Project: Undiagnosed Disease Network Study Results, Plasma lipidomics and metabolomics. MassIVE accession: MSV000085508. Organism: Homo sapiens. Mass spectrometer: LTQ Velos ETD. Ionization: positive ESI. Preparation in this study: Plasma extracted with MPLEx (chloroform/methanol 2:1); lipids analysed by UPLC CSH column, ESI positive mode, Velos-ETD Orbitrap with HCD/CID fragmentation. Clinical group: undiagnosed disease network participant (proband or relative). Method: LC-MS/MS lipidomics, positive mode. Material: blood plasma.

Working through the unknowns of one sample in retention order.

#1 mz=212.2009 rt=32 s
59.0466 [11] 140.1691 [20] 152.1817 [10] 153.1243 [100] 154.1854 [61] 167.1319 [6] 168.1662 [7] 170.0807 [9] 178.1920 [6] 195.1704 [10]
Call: Best ion formula, uncertain: C13H26NO+. This scan alone may not settle the call. Some main peaks are unassigned, so the spectrum may be mixed.

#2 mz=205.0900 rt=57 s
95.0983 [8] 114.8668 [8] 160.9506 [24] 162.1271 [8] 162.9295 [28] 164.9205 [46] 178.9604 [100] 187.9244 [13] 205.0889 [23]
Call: Likely inorganic or metal-containing ion. Confidence 0.80.

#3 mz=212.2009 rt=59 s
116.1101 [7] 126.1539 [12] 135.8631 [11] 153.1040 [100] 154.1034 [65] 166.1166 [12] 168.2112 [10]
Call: Best ion formula, uncertain: C13H26NO+. This scan alone may not settle the call. Some main peaks are unassigned, so the spectrum may be mixed.

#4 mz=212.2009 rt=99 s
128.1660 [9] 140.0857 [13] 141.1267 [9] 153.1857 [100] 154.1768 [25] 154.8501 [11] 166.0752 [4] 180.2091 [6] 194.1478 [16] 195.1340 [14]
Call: Best ion formula, uncertain: C13H26NO+. This scan alone may not settle the call. Some main peaks are unassigned, so the spectrum may be mixed.

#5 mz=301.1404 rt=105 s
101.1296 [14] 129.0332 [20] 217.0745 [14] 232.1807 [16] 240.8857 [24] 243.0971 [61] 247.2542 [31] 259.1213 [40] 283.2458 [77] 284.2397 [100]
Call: Ion formula C16H22NaO4+; adduct and structure open. This ion alone may not settle the call. Some main peaks are unassigned, so the spectrum may be mixed.

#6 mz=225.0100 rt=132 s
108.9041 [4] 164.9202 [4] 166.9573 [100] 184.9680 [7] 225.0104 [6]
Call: Likely inorganic or metal-containing ion. Confidence 0.80.

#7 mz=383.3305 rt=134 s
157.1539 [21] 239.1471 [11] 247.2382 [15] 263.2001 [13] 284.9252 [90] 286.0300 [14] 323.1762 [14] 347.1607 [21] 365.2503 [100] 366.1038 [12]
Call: Best ion formula, uncertain: C27H43O+. This scan alone may not settle the call. Some main peaks are unassigned, so the spectrum may be mixed.

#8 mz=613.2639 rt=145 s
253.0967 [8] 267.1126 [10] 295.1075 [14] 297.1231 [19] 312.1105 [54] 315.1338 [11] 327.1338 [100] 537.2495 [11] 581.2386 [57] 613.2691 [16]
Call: Precursor loses CH4O to 581.2386. C34H37N4O7+; most likely C34H36N4O7 as [M+H]+. No structure assigned. Confidence 0.82.

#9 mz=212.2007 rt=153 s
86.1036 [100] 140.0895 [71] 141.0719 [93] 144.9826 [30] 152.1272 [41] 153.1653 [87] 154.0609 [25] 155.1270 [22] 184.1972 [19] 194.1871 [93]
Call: Best ion formula, uncertain: C13H26NO+. This scan alone may not settle the call. Some main peaks are unassigned, so the spectrum may be mixed.

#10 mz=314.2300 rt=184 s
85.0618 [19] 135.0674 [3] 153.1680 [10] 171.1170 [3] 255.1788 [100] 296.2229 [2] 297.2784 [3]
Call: Best ion formula, uncertain: C17H32NO4+. This scan alone may not settle the call. Some main peaks are unassigned, so the spectrum may be mixed.

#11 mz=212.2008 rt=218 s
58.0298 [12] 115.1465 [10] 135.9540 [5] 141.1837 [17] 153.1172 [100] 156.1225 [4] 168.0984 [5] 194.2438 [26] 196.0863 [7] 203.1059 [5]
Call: Best ion formula, uncertain: C13H26NO+. Some main peaks are unassigned, so the spectrum may be mixed.

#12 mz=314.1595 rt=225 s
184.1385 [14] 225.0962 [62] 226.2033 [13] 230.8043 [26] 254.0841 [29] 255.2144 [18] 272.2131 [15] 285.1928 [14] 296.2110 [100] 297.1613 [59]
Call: Best ion formula, uncertain: C15H24NO6+. This scan alone may not settle the call. Some main peaks are unassigned, so the spectrum may be mixed.

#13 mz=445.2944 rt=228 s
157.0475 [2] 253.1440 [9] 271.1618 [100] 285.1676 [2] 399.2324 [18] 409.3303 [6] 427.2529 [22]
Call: Ion formula C27H41O5+; adduct and structure open. This scan alone may not settle the call. Some main peaks are unassigned, so the spectrum may be mixed.

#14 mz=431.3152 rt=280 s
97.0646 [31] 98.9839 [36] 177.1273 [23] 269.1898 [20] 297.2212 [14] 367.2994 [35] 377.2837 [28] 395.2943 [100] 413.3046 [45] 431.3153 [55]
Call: Precursor loses H2O to 413.3046, 2 H2O to 395.2943, 3 H2O to 377.2837, CH2O2 + H2O to 367.2994. Likely CC(CCCC(C)C1CCC2C3C(O)CC4=CC(=O)CCC4(C)C3CCC12C)C(=O)O (C27H42O4, [M+H]+). Class: Steroids and steroid derivatives. Confidence 0.86.
Ranked candidates for C27H42O4 [M+H]+: CC(CCCC(C)C1CCC2C3C(O)CC4=CC(=O)CCC4(C)C3CCC12C)C(=O)O, p=0.86 | CC(CCCC(C)C1C(O)CC2C3CC=C4CC(=O)CCC4(C)C3CCC21C)C(=O)O, p=0.03 | other, p=0.11

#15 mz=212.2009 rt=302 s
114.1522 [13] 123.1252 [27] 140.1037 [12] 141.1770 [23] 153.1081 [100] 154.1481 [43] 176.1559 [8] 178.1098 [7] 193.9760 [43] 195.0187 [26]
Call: Best ion formula, uncertain: C13H26NO+. This scan alone may not settle the call. Some main peaks are unassigned, so the spectrum may be mixed.

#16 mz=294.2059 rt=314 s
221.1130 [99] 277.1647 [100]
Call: Best ion formula, uncertain: C17H28NO3+.

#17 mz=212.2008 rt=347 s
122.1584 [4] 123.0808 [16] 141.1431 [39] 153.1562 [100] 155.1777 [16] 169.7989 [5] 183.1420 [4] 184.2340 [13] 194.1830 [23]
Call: Best ion formula, uncertain: C13H26NO+. Some main peaks are unassigned, so the spectrum may be mixed.

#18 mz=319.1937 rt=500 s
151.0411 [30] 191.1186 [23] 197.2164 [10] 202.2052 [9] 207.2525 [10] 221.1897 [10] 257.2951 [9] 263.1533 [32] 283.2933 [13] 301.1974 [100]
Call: Best ion formula, uncertain: C15H28NO6+. What was isolated is the M+1 isotope of that ion.

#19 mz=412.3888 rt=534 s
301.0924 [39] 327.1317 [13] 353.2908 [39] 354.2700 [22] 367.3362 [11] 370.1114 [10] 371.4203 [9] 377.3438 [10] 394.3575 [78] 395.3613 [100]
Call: Best ion formula, uncertain: C24H50N3O2+.

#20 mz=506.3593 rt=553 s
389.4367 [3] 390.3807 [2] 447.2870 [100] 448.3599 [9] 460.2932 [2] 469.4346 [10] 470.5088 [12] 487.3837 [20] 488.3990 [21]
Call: Precursor loses C3H9N to 447.2870. Ion formula C26H53NO6P+; adduct and structure open. This scan alone may not settle the call. Confidence 0.97.

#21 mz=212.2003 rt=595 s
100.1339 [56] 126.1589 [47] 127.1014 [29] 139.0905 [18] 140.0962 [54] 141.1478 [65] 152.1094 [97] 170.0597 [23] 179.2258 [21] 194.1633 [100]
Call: Best ion formula, uncertain: C13H26NO+. Some main peaks are unassigned, so the spectrum may be mixed.

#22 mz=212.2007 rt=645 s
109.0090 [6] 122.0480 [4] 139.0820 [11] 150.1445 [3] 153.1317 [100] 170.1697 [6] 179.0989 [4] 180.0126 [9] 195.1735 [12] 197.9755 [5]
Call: Best ion formula, uncertain: C13H26NO+. Some main peaks are unassigned, so the spectrum may be mixed.

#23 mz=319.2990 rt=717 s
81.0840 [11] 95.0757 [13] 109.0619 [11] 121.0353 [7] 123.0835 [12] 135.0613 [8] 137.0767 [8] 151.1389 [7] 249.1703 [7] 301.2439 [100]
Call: Ion formula C22H39O+; adduct and structure open. This scan alone may not settle the call. Some main peaks are unassigned, so the spectrum may be mixed.

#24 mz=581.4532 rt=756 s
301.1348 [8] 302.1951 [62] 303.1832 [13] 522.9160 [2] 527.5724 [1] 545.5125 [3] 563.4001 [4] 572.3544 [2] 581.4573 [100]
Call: Best ion formula, uncertain: C36H62NaO4+. This ion alone may not settle the call.

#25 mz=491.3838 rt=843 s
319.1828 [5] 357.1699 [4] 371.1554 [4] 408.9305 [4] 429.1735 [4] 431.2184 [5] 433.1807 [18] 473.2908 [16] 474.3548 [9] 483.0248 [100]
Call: Best ion formula, uncertain: C29H51N2O4+. This scan alone may not settle the call. Some main peaks are unassigned, so the spectrum may be mixed.

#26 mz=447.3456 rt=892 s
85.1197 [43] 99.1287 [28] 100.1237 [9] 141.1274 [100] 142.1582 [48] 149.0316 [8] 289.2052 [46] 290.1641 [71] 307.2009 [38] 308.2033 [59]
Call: Best ion formula, uncertain: C28H47O4+. Some main peaks are unassigned, so the spectrum may be mixed.

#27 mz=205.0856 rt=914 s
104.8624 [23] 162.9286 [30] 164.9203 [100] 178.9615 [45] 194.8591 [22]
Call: Best ion formula, uncertain: C12H13O3+. This scan alone may not settle the call.

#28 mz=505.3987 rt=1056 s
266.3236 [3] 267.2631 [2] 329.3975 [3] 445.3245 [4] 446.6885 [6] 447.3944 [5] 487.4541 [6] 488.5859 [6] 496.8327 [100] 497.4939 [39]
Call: Best ion formula, uncertain: C30H53N2O4+. This scan alone may not settle the call. Some main peaks are unassigned, so the spectrum may be mixed.

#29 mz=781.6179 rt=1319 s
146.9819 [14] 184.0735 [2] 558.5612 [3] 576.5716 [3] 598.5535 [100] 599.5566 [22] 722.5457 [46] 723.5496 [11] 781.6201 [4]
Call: Precursor loses C3H9N to 722.5457. C43H87N2NaO6P+; most likely C43H87N2O6P as [M+Na]+. No structure assigned. Class: Sphingolipids. Confidence 0.90.

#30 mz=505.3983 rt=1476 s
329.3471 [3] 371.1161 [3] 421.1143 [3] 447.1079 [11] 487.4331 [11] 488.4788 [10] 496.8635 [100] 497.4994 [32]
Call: Best ion formula, uncertain: C30H53N2O4+. This scan alone may not settle the call. Some main peaks are unassigned, so the spectrum may be mixed.

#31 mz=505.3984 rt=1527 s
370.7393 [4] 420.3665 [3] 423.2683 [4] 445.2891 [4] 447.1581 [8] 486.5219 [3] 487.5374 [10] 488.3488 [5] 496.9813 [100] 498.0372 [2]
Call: Ion formula C30H53N2O4+; adduct and structure open. This scan alone may not settle the call. Some main peaks are unassigned, so the spectrum may be mixed.

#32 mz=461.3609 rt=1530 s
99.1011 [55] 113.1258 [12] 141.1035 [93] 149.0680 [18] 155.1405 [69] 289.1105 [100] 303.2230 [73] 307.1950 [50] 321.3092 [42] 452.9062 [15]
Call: Ion formula C29H49O4+; adduct and structure open. This scan alone may not settle the call. Some main peaks are unassigned, so the spectrum may be mixed.

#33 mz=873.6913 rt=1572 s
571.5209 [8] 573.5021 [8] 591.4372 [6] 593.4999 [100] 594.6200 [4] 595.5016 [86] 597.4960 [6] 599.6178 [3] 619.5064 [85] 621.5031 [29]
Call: Best ion formula, uncertain: C55H94NaO6+. This scan alone may not settle the call.

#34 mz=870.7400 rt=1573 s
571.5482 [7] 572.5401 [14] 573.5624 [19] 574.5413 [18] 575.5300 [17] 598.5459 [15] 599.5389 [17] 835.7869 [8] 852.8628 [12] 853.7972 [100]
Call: Best ion formula, uncertain: C55H98NO6+. What was isolated is the M+2 isotope of that ion.
